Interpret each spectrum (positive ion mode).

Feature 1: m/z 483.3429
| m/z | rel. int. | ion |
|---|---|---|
| 105.030 | 10 |  |
| 107.088 | 6 |  |
| 111.079 | 14 | C7H11O+ |
| 117.066 | 5 |  |
| 121.101 | 13 | C9H13+ |
| 149.023 | 100 | C8H5O3+ |
| 171.046 | 3 |  |
| 187.074 | 21 | C12H11O2+ |
| 197.091 | 4 |  |
| 201.054 | 70 | C12H9O3+ |
| 211.068 | 10 |  |
| 215.067 | 7 |  |
| 231.046 | 10 |  |
| 231.207 | 10 |  |
| 237.092 | 3 |  |
| 335.328 | 5 | C23H43O+ (loss of C8H4O3) |
| 422.365 | 4 |  |
| 483.336 | 7 |  |
Assignment: Best ion formula, uncertain: C31H47O4+. A better scan would help confirm this. Retention time: 23.7 min.

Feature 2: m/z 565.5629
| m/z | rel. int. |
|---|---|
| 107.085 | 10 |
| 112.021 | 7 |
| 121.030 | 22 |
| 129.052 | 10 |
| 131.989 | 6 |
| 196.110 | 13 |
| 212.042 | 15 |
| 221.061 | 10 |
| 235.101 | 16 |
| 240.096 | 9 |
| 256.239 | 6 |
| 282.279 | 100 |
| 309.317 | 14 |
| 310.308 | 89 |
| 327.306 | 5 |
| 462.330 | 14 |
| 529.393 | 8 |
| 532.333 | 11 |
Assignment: Tentative formulas, best first: C36H73N2O2+, score 0.11. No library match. Retention time: 23.9 min.

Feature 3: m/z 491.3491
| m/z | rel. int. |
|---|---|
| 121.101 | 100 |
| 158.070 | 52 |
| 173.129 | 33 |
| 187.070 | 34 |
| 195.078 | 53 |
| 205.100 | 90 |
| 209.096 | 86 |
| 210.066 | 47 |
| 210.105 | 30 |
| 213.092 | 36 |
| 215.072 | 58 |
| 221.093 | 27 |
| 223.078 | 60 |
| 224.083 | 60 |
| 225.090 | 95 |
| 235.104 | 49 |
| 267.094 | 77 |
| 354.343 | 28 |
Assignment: Low-mass fragments fit 121.101 C9H13+. No formula scored well. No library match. Retention time: 24.0 min.

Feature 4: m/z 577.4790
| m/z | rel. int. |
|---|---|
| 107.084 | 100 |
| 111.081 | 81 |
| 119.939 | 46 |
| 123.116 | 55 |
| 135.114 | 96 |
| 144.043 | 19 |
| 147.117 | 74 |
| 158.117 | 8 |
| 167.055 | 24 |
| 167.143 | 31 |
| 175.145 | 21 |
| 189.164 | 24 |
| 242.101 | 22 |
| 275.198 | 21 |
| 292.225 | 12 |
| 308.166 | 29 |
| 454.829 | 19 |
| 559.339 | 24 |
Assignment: Low-mass fragments fit 147.117 C11H15+, 123.116 C9H15+, 111.081 C7H11O+. Tentative formulas, best first: C31H65N2O7+, score 0.28. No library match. Retention time: 24.3 min.

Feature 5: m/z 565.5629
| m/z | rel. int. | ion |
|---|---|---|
| 173.055 | 10 |  |
| 281.292 | 25 | C18H37N2+ |
| 282.276 | 78 | C18H36NO+ |
| 301.105 | 3 |  |
| 309.327 | 28 | C20H41N2+ |
| 310.307 | 100 | C20H40NO+ |
| 311.313 | 9 |  |
| 438.500 | 4 | C30H64N+ (loss of C6H9NO2) |
Assignment: Likely N-[2-(hexadecanoylamino)ethyl]octadecanamide, CCCCCCCCCCCCCCCCCC(=O)NCCNC(=O)CCCCCCCCCCCCCCC or a close isomer (C36H72N2O2, [M+H]+). Retention time: 24.7 min.
Possible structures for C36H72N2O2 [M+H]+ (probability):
  N-[2-(hexadecanoylamino)ethyl]octadecanamide, CCCCCCCCCCCCCCCCCC(=O)NCCNC(=O)CCCCCCCCCCCCCCC, p=72%
  none of these, p=28%

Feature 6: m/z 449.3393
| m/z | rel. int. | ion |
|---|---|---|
| 105.031 | 17 |  |
| 147.044 | 28 | C9H7O2+ |
| 159.077 | 17 |  |
| 167.080 | 41 |  |
| 173.057 | 24 |  |
| 182.107 | 27 |  |
| 183.080 | 36 | C13H11O+ |
| 185.094 | 18 |  |
| 187.071 | 26 |  |
| 192.094 | 23 |  |
| 195.120 | 16 |  |
| 209.094 | 25 | C15H13O+ |
| 210.069 | 25 |  |
| 210.097 | 15 |  |
| 211.077 | 23 |  |
| 217.103 | 20 |  |
| 221.095 | 44 | C16H13O+ |
| 225.088 | 100 | C15H13O2+ |
Assignment: C31H45O2+; most likely C31H44O2 as [M+H]+. No structure assigned. Likely class: Prenol lipids. A better scan would help confirm this. Retention time: 24.9 min.
Possible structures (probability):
  CC(=CCC1=C(C)C(=O)c2ccccc2C1=O)CCC=C(C)CCCC(C)CCCC(C)C as [M+H]+, p=22%
  Phytonadione epoxide, (E,2S,3R)-, CC(=CCC12OC1(C)C(=O)c1ccccc1C2=O)CCCC(C)CCCC(C)CCCC(C)C as [M+H-H2O]+, p=7%
  none of these, p=71%

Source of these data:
Organism listed for the study: Environmental
MS platform: Agilent 6545 LC/Q-TOF
Study design: Ex vivo communities derived from human microbiome samples were incubated with a range of drugs to study microbial drug metabolism. Runs cover drug incubations in several donor communities and in GAM medium with each drug.
Sample metadata: treatment: Chenodiol; medium: GAM medium
Study: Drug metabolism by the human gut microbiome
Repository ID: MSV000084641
